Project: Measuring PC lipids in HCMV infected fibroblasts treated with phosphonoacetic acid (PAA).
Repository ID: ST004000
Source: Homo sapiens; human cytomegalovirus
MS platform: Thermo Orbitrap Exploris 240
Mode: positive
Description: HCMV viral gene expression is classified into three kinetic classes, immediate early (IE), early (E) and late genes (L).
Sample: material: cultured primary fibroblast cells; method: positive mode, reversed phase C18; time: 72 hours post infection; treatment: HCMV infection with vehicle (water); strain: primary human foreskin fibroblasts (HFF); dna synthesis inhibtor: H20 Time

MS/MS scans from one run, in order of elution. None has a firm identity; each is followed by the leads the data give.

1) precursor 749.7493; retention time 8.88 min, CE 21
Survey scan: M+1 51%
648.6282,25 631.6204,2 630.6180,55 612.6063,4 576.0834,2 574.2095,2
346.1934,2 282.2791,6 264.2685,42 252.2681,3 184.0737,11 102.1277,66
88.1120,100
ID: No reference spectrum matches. Candidate ion formulas, none certain: C48H97N2O3+ (63% of fragment height). The first would be C48H96N2O3 as [M+H]+. Under C48H97N2O3+: fragments: 648.6282 C42H82NO3+, 282.2791 C18H36NO+, 264.2685 C18H34N+, 102.1277 C6H16N+, 88.1120 C5H14N+.

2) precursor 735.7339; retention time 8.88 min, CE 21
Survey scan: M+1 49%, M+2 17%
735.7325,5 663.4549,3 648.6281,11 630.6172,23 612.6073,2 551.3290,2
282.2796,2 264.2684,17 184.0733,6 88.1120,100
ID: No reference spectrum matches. Candidate ion formulas, none certain: C47H95N2O3+ (52% of fragment height). The first would be C47H94N2O3 as [M+H]+. Under C47H95N2O3+: main product ions: 648.6281 C42H82NO3+, 264.2684 C18H34N+, 88.1120 C5H14N+.

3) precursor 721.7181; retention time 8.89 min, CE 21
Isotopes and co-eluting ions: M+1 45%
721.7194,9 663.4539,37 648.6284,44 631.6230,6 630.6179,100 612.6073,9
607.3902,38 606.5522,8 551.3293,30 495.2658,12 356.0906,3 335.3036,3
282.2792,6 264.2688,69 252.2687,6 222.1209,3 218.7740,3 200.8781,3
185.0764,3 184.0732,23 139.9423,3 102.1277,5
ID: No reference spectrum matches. Candidate ion formulas, none certain: C46H93N2O3+ (29% of fragment height).
